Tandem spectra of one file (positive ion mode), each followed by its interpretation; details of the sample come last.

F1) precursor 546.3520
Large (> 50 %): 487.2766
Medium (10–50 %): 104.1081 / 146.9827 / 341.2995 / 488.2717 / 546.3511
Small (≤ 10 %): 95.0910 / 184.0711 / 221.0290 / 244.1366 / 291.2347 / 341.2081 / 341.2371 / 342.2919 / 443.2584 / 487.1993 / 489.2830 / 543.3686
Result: Tentatively the lipid LPC 18:0 (C26H54NO7P, [M+Na]+). Observed at 6.4 min.
Peaks:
- 546.3511 C26H54NNaO7P+ (precursor)
- 488.2717 C22H44NNaO7P+ loss of C4H10
- 487.2766 C23H45NaO7P+ loss of C3H9N
- 104.1081 C5H14NO+

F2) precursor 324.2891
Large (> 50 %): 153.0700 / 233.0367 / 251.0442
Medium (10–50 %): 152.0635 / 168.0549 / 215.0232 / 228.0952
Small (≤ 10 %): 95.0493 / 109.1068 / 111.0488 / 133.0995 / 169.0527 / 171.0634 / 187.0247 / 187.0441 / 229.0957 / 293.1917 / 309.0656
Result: The ion is C20H38NO2+. A better scan would help confirm this. Some main peaks are unassigned, so the spectrum may be mixed. Observed at 6.5 min.

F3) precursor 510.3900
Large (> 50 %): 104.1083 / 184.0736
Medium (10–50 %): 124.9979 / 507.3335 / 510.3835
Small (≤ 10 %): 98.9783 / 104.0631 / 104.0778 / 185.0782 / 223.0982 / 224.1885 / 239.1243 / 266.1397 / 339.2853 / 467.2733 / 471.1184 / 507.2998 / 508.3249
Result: C26H57NO6P+; most likely C26H56NO6P as [M+H]+. No structure assigned. Likely class: Glycerophospholipids. A better scan would help confirm this. Observed at 6.6 min.
Peaks:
- 184.0736 C5H15NO4P+

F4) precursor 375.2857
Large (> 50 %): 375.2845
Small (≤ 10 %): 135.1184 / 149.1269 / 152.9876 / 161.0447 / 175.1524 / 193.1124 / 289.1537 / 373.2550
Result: Best ion formula, uncertain: C22H40NaO3+. This ion alone may not settle the call. Observed at 7.3 min.

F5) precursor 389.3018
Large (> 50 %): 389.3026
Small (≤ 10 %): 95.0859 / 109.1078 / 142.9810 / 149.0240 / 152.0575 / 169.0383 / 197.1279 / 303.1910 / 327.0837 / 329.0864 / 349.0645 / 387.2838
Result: Best ion formula, uncertain: C25H41O3+. A better scan would help confirm this. Observed at 7.5 min.

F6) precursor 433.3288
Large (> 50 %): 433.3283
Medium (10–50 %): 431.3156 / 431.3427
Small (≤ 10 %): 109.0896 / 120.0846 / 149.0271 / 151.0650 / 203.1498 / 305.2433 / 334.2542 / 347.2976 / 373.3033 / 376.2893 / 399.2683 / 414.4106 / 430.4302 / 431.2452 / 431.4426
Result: Best ion formula, uncertain: C27H45O4+. This ion alone may not settle the call. Observed at 7.6 min.

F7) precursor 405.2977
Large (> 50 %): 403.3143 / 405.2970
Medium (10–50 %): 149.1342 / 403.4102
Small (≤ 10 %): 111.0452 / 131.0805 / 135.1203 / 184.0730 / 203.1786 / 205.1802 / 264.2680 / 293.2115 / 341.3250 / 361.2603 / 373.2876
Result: Small ions: 131.0805 C5H11N2O2+, 111.0452 C6H7O2+. Observed at 7.7 min.

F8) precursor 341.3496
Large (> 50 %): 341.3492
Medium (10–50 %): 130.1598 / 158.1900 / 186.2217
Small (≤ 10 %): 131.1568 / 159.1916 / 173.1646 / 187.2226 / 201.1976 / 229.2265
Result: [M+H]+ of C21H44N2O; probably 1-dodecyl-3-octylurea, CCCCCCCCCCCCNC(=O)NCCCCCCCC or a near isomer. Likely class: Organic carbonic acids and derivatives. Observed at 7.8 min.
Peaks:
- 341.3492 C21H45N2O+ (precursor)
- 229.2265 C13H29N2O+
- 186.2217 C12H28N+
- 158.1900 C10H24N+
- 130.1598 C8H20N+
Ranked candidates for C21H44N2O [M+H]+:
- 1-dodecyl-3-octylurea, CCCCCCCCCCCCNC(=O)NCCCCCCCC (0.73)
- 1-dodecyl-3-(2,2,3,3-tetramethylbutyl)urea, CCCCCCCCCCCCNC(=O)NCC(C)(C)C(C)(C)C (0.03)
- other (0.24)

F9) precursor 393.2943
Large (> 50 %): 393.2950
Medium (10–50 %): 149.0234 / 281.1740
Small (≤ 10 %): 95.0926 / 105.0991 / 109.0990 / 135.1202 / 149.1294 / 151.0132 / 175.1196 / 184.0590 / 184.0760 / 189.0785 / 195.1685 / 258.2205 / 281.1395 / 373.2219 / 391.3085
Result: Best ion formula, uncertain: C22H42NaO4+. A better scan would help confirm this. Observed at 8.1 min.

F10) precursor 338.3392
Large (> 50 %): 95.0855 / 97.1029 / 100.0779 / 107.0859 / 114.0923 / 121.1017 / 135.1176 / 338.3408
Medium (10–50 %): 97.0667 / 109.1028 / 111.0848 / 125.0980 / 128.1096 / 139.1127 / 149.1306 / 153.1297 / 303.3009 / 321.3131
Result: Probably FA 22:1 amide, C22H43NO, as [M+H]+. A better scan would help confirm this. Observed at 8.3 min.
Peaks:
- 338.3408 C22H44NO+ (precursor)
- 321.3131 C22H41O+ loss of NH3
- 139.1127 C9H15O+
- 135.1176 C10H15+
- 121.1017 C9H13+
- 114.0923 C6H12NO+
- 107.0859 C8H11+
- 95.0855 C7H11+

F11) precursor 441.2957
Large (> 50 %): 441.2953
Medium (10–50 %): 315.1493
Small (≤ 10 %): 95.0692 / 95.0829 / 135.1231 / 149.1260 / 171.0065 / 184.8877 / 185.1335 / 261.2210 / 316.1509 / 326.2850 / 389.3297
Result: Best ion formula, uncertain: C26H42NaO4+. Observed at 8.4 min.

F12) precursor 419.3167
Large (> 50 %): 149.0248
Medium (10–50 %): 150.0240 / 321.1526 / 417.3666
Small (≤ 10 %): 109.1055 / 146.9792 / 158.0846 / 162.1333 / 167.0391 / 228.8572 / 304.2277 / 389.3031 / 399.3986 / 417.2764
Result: Best ion formula, uncertain: C26H43O4+. A better scan would help confirm this. Observed at 8.5 min.

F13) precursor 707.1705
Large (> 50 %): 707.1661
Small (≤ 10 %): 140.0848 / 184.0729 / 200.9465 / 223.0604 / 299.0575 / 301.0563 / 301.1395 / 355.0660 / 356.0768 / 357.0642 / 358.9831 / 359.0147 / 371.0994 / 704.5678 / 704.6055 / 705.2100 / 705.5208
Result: Reads as siloxane background ion. A better scan would help confirm this. Observed at 8.6 min.

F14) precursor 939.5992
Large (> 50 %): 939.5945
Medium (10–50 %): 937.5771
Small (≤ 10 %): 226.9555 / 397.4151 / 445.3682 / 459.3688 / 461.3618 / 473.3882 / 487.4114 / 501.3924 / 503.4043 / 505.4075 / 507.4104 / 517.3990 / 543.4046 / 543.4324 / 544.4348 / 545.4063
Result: Best ion formula, uncertain: C51H88O13P+. A better scan would help confirm this. Observed at 8.6 min.
Peaks:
- 939.5945 C51H88O13P+ (precursor)
- 501.3924 C32H53O4+
- 487.4114 C32H55O3+
- 461.3618 C29H49O4+
- 459.3688 C26H51O6+
- 445.3682 C29H49O3+

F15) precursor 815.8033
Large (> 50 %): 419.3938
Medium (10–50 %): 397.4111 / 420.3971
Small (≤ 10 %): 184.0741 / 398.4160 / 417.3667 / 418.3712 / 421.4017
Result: Best ion formula, uncertain: C50H104N4NaO2+. This ion alone may not settle the call. Observed at 8.6 min.
Peaks:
- 419.3938 C25H52N2NaO+
- 417.3667 C26H50NaO2+
- 397.4111 C25H53N2O+

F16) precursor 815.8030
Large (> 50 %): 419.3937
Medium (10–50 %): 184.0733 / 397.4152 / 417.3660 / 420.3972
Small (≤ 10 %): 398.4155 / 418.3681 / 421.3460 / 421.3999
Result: Best ion formula, uncertain: C50H104N4NaO2+. This ion alone may not settle the call. Observed at 8.7 min.
Peaks:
- 419.3937 C25H52N2NaO+
- 417.3660 C26H50NaO2+
- 397.4152 C25H53N2O+

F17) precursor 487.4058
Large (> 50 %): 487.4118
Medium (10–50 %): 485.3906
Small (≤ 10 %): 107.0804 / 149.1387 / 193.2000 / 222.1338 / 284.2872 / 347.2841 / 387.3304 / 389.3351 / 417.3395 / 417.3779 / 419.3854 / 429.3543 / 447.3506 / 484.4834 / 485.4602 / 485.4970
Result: Small ions: 149.1387 C5H17N4O+, 107.0804 C3H11N2O2+. Observed at 8.8 min.

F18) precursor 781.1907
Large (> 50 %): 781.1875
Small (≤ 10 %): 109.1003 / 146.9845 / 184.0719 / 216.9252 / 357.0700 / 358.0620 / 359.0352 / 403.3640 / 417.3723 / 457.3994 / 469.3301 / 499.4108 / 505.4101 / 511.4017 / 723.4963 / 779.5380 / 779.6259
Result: Reads as siloxane background ion. A better scan would help confirm this. Observed at 8.9 min.

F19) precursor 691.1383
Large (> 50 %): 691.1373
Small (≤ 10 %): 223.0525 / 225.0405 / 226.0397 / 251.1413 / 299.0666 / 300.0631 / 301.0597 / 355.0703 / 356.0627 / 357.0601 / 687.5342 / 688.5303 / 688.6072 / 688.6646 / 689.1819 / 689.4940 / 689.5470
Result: Reads as inorganic or metal-containing ion. A better scan would help confirm this. Observed at 9.1 min.

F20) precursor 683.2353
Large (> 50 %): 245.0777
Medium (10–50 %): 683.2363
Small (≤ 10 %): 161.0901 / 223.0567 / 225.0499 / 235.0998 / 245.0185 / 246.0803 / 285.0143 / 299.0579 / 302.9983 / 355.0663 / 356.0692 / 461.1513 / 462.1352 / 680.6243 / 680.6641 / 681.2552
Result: Reads as siloxane background ion. A better scan would help confirm this. Observed at 9.1 min.

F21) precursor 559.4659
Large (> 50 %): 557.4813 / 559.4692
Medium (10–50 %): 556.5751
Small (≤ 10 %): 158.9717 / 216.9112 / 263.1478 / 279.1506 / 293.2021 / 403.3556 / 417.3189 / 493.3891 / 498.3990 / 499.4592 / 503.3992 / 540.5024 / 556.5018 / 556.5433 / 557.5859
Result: Best ion formula, uncertain: C34H64NaO4+. This ion alone may not settle the call. Observed at 9.1 min.

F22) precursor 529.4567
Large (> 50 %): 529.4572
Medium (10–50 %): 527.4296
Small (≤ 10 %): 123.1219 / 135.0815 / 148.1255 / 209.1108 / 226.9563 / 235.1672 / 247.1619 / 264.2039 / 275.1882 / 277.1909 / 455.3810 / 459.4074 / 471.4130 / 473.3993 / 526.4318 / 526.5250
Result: The ion is C33H62NaO3+. This ion alone may not settle the call. Observed at 9.2 min.

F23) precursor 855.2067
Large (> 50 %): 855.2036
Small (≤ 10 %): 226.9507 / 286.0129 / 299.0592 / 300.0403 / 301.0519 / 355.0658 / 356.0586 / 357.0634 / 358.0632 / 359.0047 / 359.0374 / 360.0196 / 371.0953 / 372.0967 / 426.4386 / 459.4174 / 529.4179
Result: Best ion formula, uncertain: C42H40NaO18+. A better scan would help confirm this. Observed at 9.3 min.
Peaks:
- 855.2036 C42H40NaO18+ (precursor)
- 301.0519 C10H14NaO9+

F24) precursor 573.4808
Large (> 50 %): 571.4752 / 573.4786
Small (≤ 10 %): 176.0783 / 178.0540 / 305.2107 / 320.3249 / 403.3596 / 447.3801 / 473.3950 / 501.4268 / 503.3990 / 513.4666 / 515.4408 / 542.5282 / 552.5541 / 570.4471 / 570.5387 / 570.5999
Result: Tentative formulas, best first: C37H65O4+ (score 0.11, explains 48%). Observed at 9.3 min.

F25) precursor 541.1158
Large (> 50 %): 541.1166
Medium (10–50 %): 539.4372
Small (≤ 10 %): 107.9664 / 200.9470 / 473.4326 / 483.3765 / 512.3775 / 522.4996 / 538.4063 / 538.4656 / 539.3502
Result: Reads as siloxane background ion. A better scan would help confirm this. Observed at 9.3 min.

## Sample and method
Source given for the study: animalia
MS platform: maXis
Preparation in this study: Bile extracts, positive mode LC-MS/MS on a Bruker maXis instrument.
Sample metadata: method: positive mode LC-MS/MS, maXis; material: bile
Data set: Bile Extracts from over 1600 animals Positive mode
Keywords: Bile Acids, Animals, Bile Salts
MassIVE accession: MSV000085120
